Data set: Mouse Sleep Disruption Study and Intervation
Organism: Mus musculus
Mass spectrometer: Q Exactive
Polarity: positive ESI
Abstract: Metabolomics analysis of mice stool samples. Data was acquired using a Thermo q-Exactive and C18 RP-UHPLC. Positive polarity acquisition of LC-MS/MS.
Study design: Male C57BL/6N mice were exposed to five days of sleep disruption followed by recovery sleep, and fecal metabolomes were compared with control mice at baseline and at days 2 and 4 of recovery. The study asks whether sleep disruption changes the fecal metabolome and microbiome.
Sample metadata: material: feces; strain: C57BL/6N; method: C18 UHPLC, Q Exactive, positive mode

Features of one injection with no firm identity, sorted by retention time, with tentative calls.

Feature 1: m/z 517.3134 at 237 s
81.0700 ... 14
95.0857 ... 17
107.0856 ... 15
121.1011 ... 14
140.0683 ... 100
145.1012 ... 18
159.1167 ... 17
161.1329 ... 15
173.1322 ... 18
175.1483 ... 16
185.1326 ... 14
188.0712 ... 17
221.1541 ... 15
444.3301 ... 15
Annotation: Small ions: 173.1322 C13H17+, 161.1329 C12H17+, 159.1167 C12H15+, 145.1012 C11H13+, 121.1011 C9H13+, 107.0856 C8H11+, 95.0857 C7H11+, 81.0700 C6H9+. No formula scored well. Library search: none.

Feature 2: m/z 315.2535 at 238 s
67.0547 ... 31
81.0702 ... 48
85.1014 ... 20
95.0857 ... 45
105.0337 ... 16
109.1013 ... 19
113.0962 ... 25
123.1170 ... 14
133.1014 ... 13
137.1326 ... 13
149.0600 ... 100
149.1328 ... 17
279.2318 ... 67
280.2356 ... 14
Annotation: Composition C18H35O4+; not identified further. Another ion of the same compound would help confirm this.
Peaks: 67.0547 C5H7+; 81.0702 C6H9+; 85.1014 C6H13+; 95.0857 C7H11+; 105.0337 C7H5O+; 109.1013 C8H13+; 113.0962 C7H13O+; 123.1170 C9H15+ loss of C9H20O4; 133.1014 C10H13+ loss of C8H22O4; 137.1326 C10H17+ loss of C8H18O4; 149.1328 C11H17+ loss of C7H18O4; 279.2318 C18H31O2+ loss of 2 H2O

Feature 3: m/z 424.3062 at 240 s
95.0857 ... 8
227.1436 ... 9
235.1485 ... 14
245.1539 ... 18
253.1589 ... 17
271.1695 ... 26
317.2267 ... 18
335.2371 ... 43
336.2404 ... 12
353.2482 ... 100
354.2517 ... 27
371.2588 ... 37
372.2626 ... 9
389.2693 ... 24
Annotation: [M+NH4]+ of C24H38O5; best candidate, uncertain: 7-Ketodeoxycholic acid, CC(CCC(=O)O)C1CCC2C3C(=O)CC4CC(O)CCC4(C)C3CC(O)C12C. Class: Steroids and steroid derivatives.
Peaks: 95.0857 C7H11+; 227.1436 C16H19O+ loss of C8H23NO4; 335.2371 C24H31O+ loss of H11NO4; 353.2482 C24H33O2+ loss of H9NO3; 371.2588 C24H35O3+ loss of 2 H2O + NH3; 389.2693 C24H37O4+ loss of H2O + NH3
Ranked candidates for C24H38O5 [M+NH4]+: 0.66 7-Ketodeoxycholic acid, CC(CCC(=O)O)C1CCC2C3C(=O)CC4CC(O)CCC4(C)C3CC(O)C12C; 0.34 not listed

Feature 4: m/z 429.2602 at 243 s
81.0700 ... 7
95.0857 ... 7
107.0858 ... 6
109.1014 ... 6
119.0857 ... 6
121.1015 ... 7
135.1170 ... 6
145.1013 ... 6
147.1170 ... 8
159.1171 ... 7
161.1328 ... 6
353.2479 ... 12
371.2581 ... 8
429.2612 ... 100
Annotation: [M+Na]+ of C24H38O5; a weak lead is CC(CCC(=O)O)C1CCC2C3C(=O)C(O)C4CC(O)CCC4(C)C3CCC12C or something close to it. Class: Steroids and steroid derivatives.
Peaks: 81.0700 C6H9+; 95.0857 C7H11+; 107.0858 C8H11+; 109.1014 C8H13+; 119.0857 C9H11+; 121.1015 C9H13+; 135.1170 C10H15+; 145.1013 C11H13+; 147.1170 C11H15+; 159.1171 C12H15+; 161.1328 C12H17+; 353.2479 C24H33O2+ loss of H5NaO3; 429.2612 C24H38NaO5+ precursor

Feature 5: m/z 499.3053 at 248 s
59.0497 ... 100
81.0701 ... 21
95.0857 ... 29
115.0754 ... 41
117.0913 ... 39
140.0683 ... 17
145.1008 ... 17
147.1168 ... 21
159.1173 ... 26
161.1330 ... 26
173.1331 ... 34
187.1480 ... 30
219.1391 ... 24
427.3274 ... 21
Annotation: Composition C30H43O6+; not identified further. This scan alone may not settle the call.
Peaks: 59.0497 C3H7O+; 81.0701 C6H9+; 95.0857 C7H11+; 115.0754 C6H11O2+; 117.0913 C6H13O2+; 145.1008 C11H13+; 147.1168 C11H15+; 159.1173 C12H15+; 161.1330 C12H17+; 173.1331 C13H17+; 187.1480 C14H19+; 219.1391 C14H19O2+

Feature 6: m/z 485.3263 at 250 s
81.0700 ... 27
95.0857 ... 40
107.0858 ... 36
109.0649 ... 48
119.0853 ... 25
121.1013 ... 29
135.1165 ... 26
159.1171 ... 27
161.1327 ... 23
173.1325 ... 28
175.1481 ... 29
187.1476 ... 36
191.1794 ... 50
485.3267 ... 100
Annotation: Small ions: 173.1325 C13H17+, 161.1327 C12H17+, 159.1171 C12H15+, 135.1165 C10H15+, 121.1013 C9H13+, 119.0853 C9H11+, 107.0858 C8H11+, 95.0857 C7H11+, 81.0700 C6H9+. No formula scored well. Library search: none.

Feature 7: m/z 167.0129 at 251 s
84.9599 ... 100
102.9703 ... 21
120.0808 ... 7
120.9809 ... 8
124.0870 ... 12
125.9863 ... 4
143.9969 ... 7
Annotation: Reads as calcium adduct ion (CaC5H7N2O2+).

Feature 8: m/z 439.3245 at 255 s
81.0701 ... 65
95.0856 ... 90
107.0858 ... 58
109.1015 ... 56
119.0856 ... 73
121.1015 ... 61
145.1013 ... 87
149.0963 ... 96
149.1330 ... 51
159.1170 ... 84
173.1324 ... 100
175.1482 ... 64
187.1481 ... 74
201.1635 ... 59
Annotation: Small ions: 173.1324 C13H17+, 159.1170 C12H15+, 149.1330 C11H17+, 145.1013 C11H13+, 121.1015 C9H13+, 119.0856 C9H11+, 109.1015 C8H13+, 107.0858 C8H11+, 95.0856 C7H11+, 81.0701 C6H9+. No formula scored well. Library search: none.

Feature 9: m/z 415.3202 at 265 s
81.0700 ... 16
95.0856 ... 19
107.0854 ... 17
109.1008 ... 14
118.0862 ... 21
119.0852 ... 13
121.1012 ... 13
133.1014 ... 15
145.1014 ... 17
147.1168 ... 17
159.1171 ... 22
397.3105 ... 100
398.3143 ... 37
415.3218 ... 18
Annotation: Likely trihydroxycholestanoic acid, CC(CCCC(C)C1CCC2C3C(O)CC4CC(O)CCC4(C)C3CC(O)C12C)C(=O)O or a close isomer (C27H46O5, [M+H-2H2O]+). Class: Steroids and steroid derivatives.
Peaks: 81.0700 C6H9+; 95.0856 C7H11+; 107.0854 C8H11+; 109.1008 C8H13+; 119.0852 C9H11+; 121.1012 C9H13+; 133.1014 C10H13+; 145.1014 C11H13+; 147.1168 C11H15+; 159.1171 C12H15+; 397.3105 C27H41O2+ loss of H2O; 415.3218 C27H43O3+ precursor
Ranked candidates for C27H46O5 [M+H-2H2O]+: 0.20 trihydroxycholestanoic acid, CC(CCCC(C)C1CCC2C3C(O)CC4CC(O)CCC4(C)C3CC(O)C12C)C(=O)O; 0.06 CC(CCCC(C)C1CC(O)C2C3C(O)CC4CC(O)CCC4(C)C3CCC12C)C(=O)O; 0.04 CCC1C(O)C2C(CC(O)C3(C)C(C(C)CC(C)C(=O)O)CCC23)C2(C)CCC(O)CC12; 0.70 not listed

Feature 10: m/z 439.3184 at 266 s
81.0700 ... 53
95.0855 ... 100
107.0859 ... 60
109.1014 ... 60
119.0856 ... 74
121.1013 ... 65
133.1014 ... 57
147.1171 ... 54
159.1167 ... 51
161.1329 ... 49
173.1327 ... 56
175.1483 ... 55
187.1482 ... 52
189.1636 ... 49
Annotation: Small ions: 173.1327 C13H17+, 161.1329 C12H17+, 159.1167 C12H15+, 147.1171 C11H15+, 133.1014 C10H13+, 121.1013 C9H13+, 119.0856 C9H11+, 109.1014 C8H13+, 107.0859 C8H11+, 95.0855 C7H11+, 81.0700 C6H9+. Formula candidates: C24H43N2O5+ (100% of fragment height). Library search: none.

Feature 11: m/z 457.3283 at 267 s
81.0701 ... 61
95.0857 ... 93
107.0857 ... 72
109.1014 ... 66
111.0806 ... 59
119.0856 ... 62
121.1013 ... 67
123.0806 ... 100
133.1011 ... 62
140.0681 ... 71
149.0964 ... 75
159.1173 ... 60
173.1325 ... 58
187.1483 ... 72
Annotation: Likely formula C29H44O4 ([M+H]+, ion C29H45O4+). This scan alone may not settle the call.
Peaks: 81.0701 C6H9+; 95.0857 C7H11+; 107.0857 C8H11+; 109.1014 C8H13+; 111.0806 C7H11O+; 119.0856 C9H11+; 121.1013 C9H13+; 123.0806 C8H11O+; 133.1011 C10H13+; 149.0964 C10H13O+; 159.1173 C12H15+; 173.1325 C13H17+; 187.1483 C14H19+

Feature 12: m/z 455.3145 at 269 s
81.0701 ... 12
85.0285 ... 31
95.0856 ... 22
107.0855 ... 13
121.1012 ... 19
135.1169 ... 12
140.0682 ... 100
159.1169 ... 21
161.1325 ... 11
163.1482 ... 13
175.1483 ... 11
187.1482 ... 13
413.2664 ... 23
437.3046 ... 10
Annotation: Composition C29H43O4+; not identified further.
Peaks: 81.0701 C6H9+; 85.0285 C4H5O2+; 95.0856 C7H11+; 107.0855 C8H11+; 121.1012 C9H13+; 135.1169 C10H15+; 159.1169 C12H15+; 161.1325 C12H17+; 163.1482 C12H19+; 175.1483 C13H19+; 187.1482 C14H19+; 437.3046 C29H41O3+ loss of H2O

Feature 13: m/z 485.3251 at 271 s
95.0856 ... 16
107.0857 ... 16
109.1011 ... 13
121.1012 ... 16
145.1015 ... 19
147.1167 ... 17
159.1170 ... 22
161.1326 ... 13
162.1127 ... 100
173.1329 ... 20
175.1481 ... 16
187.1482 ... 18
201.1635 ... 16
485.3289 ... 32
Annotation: Likely formula C30H44O5 ([M+H]+, ion C30H45O5+).
Peaks: 95.0856 C7H11+; 107.0857 C8H11+; 109.1011 C8H13+; 121.1012 C9H13+; 145.1015 C11H13+; 147.1167 C11H15+; 159.1170 C12H15+; 161.1326 C12H17+; 173.1329 C13H17+; 175.1481 C13H19+; 187.1482 C14H19+; 201.1635 C15H21+; 485.3289 C30H45O5+ precursor

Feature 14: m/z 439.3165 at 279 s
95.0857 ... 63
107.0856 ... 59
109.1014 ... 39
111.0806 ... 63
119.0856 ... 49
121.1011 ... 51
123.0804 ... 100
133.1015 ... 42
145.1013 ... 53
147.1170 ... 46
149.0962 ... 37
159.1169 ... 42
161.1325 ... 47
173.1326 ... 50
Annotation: Ion formula probably C24H43N2O5+. Another ion of the same compound would help confirm this.
Peaks: 95.0857 C7H11+; 107.0856 C8H11+; 109.1014 C8H13+; 111.0806 C7H11O+; 119.0856 C9H11+; 121.1011 C9H13+; 123.0804 C8H11O+; 133.1015 C10H13+; 145.1013 C11H13+; 147.1170 C11H15+; 149.0962 C10H13O+; 159.1169 C12H15+; 161.1325 C12H17+; 173.1326 C13H17+

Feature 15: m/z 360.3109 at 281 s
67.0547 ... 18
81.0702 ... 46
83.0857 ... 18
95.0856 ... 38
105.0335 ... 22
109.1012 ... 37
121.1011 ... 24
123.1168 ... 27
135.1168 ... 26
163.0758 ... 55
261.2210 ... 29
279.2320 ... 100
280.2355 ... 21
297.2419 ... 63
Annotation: Likely formula C20H38O4 ([M+NH4]+, ion C20H42NO4+).
Peaks: 67.0547 C5H7+; 81.0702 C6H9+; 83.0857 C6H11+; 95.0856 C7H11+; 105.0335 C7H5O+; 109.1012 C8H13+; 121.1011 C9H13+; 123.1168 C9H15+; 135.1168 C10H15+; 261.2210 C18H29O+ loss of C2H13NO3; 279.2320 C18H31O2+ loss of C2H11NO2; 297.2419 C18H33O3+ loss of C2H9NO

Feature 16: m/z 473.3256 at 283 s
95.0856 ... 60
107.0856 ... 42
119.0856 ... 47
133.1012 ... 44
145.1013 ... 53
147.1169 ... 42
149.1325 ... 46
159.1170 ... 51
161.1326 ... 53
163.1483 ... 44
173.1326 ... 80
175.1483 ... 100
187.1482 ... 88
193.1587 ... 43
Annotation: [M+Na]+ of C27H46O5; best candidate, uncertain: trihydroxycholestanoic acid, CC(CCCC(C)C1CCC2C3C(O)CC4CC(O)CCC4(C)C3CC(O)C12C)C(=O)O. Another ion of the same compound would help confirm this.
Peaks: 95.0856 C7H11+; 107.0856 C8H11+; 119.0856 C9H11+; 133.1012 C10H13+; 145.1013 C11H13+; 147.1169 C11H15+; 149.1325 C11H17+; 159.1170 C12H15+; 161.1326 C12H17+; 163.1483 C12H19+; 173.1326 C13H17+; 175.1483 C13H19+; 187.1482 C14H19+; 193.1587 C13H21O+

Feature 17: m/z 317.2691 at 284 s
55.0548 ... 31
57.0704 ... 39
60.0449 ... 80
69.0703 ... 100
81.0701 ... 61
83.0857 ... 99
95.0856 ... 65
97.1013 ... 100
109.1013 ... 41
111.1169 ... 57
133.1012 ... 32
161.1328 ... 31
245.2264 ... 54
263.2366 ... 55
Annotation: Likely 9,10-Dihydroxystearic acid, CCCCCCCCC(O)C(O)CCCCCCCC(=O)O or a close isomer (C18H36O4, [M+H]+). Class: Fatty Acyls.
Peaks: 55.0548 C4H7+; 57.0704 C4H9+; 69.0703 C5H9+; 81.0701 C6H9+; 83.0857 C6H11+; 95.0856 C7H11+; 97.1013 C7H13+; 109.1013 C8H13+; 111.1169 C8H15+; 133.1012 C10H13+ loss of C8H24O4; 161.1328 C12H17+ loss of C6H20O4; 245.2264 C18H29+ loss of H8O4; 263.2366 C18H31O+ loss of 3 H2O

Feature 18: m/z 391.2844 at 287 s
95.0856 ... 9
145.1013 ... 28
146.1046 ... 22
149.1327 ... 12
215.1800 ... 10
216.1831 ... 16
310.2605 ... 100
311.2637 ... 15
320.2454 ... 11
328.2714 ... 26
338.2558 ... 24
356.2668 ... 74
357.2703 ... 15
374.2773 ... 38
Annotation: Ion formula probably C24H39O4+. Much of the strong signal is not assigned to this ion.

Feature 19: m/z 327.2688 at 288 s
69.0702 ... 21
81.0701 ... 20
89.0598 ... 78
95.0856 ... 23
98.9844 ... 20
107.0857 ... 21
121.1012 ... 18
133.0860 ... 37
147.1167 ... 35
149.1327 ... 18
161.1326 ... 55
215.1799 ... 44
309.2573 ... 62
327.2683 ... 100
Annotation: Ion formula probably C23H35O+.
Peaks: 69.0702 C5H9+; 81.0701 C6H9+; 95.0856 C7H11+; 107.0857 C8H11+; 121.1012 C9H13+; 147.1167 C11H15+ loss of C12H20O; 149.1327 C11H17+ loss of C12H18O; 161.1326 C12H17+ loss of C11H18O; 215.1799 C16H23+ loss of C7H12O; 309.2573 C23H33+ loss of H2O; 327.2683 C23H35O+ precursor
Ranked candidates: 0.06 CC(CC=O)C1CCC2C3CCC4CC(O)CCC4(C)C3CC(O)C12C as [M+H-2H2O]+ (in silico); 0.04 C=C=CC(O)C1CCC2C3CCC4CC(O)CCC4(C)C3CCC12C as [M+H-H2O]+; 0.04 C=C1C=CCC23CCC4C(CCC5CC(O)CCC54C)C2CCC13 as [M+H]+; 0.86 not listed

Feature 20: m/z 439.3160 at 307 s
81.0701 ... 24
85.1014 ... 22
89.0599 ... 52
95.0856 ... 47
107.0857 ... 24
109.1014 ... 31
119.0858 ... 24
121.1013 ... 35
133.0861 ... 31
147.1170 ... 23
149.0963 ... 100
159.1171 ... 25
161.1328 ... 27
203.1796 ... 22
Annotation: Formula candidates: C24H43N2O5+ (100% of fragment height). If C24H43N2O5+: peaks explained: 203.1796 C15H23+, 161.1328 C12H17+, 159.1171 C12H15+, 149.0963 C10H13O+, 147.1170 C11H15+, 121.1013 C9H13+, 119.0858 C9H11+, 109.1014 C8H13+, 107.0857 C8H11+, 95.0856 C7H11+, 85.1014 C6H13+, 81.0701 C6H9+. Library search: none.

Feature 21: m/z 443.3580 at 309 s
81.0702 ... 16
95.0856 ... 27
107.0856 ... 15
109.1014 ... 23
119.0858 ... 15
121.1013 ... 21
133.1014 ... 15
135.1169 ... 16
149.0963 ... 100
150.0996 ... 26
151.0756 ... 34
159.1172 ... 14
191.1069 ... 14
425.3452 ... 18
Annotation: Formula candidates: C23H47N4O4+ (95% of fragment height). The first would be C23H46N4O4 as [M+H]+. If C23H47N4O4+: main product ions: 191.1069 C12H15O2+, 159.1172 C12H15+, 151.0756 C9H11O2+, 149.0963 C10H13O+, 135.1169 C10H15+, 133.1014 C10H13+, 121.1013 C9H13+, 119.0858 C9H11+, 109.1014 C8H13+, 107.0856 C8H11+, 95.0856 C7H11+, 81.0702 C6H9+. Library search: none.

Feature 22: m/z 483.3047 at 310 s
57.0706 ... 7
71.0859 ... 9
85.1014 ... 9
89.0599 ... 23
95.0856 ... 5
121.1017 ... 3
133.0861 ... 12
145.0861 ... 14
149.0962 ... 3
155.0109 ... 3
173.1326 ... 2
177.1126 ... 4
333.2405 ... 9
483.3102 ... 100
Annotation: Ion formula probably C28H44NaO5+. This scan alone may not settle the call.
Peaks: 57.0706 C4H9+; 71.0859 C5H11+; 85.1014 C6H13+; 95.0856 C7H11+; 121.1017 C9H13+; 145.0861 C7H13O3+; 149.0962 C10H13O+; 173.1326 C13H17+; 333.2405 C19H34NaO3+ loss of C9H10O2; 483.3102 C28H44NaO5+ precursor
